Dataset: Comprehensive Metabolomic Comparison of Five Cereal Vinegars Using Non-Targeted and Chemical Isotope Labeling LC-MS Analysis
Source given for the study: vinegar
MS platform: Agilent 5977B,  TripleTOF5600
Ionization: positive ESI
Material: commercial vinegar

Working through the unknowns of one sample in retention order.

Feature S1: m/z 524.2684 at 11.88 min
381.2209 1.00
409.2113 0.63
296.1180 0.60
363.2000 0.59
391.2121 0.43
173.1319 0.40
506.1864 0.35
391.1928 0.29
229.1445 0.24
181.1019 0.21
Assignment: Unassigned.

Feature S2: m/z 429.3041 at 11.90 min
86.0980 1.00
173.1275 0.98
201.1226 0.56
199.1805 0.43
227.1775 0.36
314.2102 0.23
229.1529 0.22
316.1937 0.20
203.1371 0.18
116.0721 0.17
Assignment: Likely formula C21H40N4O5 ([M+H]+, ion C21H41N4O5+). Estimated probability 0.94.
Peaks:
173.1275: C8H17N2O2+
199.1805: C11H23N2O+
201.1226: C9H17N2O3+

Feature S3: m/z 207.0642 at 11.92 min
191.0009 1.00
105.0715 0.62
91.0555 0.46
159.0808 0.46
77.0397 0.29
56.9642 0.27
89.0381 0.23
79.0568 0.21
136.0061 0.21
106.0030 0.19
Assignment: Ion formula probably C11H11O4+. Some main peaks are unassigned, so the spectrum may be mixed.

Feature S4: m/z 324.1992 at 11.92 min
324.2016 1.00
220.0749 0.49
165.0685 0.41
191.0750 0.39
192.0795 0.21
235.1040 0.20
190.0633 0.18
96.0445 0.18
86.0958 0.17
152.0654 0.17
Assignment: Ion formula C17H27N2O4+; adduct and structure open. The selected precursor is its M+1 isotope peak.

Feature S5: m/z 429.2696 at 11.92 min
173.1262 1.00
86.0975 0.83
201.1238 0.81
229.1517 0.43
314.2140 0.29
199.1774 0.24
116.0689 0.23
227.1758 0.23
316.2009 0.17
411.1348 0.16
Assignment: Ion formula probably C20H37N4O6+. A better scan would help confirm this.

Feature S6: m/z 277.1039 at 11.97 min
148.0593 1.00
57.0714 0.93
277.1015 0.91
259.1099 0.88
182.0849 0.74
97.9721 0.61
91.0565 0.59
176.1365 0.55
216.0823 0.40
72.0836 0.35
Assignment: No annotation.

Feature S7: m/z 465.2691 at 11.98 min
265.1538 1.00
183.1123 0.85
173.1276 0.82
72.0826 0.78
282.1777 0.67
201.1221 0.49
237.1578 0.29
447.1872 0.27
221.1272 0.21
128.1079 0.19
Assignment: By mass alone: 128.1079 C7H14NO+.

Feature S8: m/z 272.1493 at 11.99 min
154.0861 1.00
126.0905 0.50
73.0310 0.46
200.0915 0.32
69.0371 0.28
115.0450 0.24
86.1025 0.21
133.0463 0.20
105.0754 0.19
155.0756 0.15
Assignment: No annotation.

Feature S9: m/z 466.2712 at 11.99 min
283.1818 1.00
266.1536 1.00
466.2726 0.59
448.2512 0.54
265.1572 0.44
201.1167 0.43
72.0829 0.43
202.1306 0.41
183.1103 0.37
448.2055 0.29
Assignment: Ion formula probably C23H37N4O6+. The selected precursor is its M+1 isotope peak.

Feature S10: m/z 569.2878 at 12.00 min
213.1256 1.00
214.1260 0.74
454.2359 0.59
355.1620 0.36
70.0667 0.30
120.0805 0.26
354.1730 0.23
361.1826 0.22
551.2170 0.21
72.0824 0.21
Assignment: By mass alone: 120.0805 C8H10N+. Commonly read as 120.0805 (phenylalanine immonium), though other structures fit.

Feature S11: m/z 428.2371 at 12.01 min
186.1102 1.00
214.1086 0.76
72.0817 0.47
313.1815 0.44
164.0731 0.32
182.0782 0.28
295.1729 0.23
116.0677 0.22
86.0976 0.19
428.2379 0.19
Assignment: Ion formula probably C20H34N3O7+.

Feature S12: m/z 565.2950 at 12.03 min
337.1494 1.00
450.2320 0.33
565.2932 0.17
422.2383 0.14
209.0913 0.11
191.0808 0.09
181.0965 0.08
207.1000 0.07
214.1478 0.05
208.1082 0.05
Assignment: Likely formula C26H40N6O8 ([M+H]+, ion C26H41N6O8+). Estimated probability 0.81.
Peaks:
181.0965: C9H13N2O2+
191.0808: C10H11N2O2+
207.1000: C8H11N6O+
208.1082: C10H14N3O2+
209.0913: C10H13N2O3+
337.1494: C15H21N4O5+
422.2383: C20H32N5O5+
450.2320: C21H32N5O6+
565.2932: C26H41N6O8+ (precursor)
Possible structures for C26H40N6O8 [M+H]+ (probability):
CCC(C)C(NC(=O)C(CCC(N)=O)NC(=O)C1CCCN1C(=O)C1CCC(=O)N1)C(=O)N1CCCC1C(=O)O (in silico): 0.13
CC(C)CC(NC(=O)C(CCC(N)=O)NC(=O)C1CCCN1C(=O)C1CCC(=O)N1)C(=O)N1CCCC1C(=O)O (in silico): 0.04
not listed: 0.83

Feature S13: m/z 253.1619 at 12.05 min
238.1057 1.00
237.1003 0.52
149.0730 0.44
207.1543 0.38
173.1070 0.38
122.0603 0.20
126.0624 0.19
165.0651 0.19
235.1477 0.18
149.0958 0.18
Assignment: No annotation.

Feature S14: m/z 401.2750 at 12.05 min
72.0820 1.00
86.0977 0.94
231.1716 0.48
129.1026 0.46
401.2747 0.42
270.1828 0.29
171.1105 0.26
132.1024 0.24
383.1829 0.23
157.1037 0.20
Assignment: Ion formula probably C19H37N4O5+.

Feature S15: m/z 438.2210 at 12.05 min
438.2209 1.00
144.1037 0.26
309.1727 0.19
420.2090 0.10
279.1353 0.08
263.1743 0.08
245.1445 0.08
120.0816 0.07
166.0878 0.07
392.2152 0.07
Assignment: Ion formula probably C21H32N3O7+. Estimated probability 0.54.
Peaks:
120.0816: C8H10N+
263.1743: C15H23N2O2+
279.1353: C14H19N2O4+
309.1727: C20H23NO2+•
438.2209: C21H32N3O7+ (precursor)
Possible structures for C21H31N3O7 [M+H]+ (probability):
CCCC(NC(=O)C(C)O)C(=O)NC(C(=O)NC(Cc1ccccc1)C(=O)O)C(C)O (in silico): 0.08
CC(C)CC(NC(=O)C(O)C(N)Cc1ccccc1)C(=O)NC(CCC(=O)O)C(=O)O: 0.06
not listed: 0.86
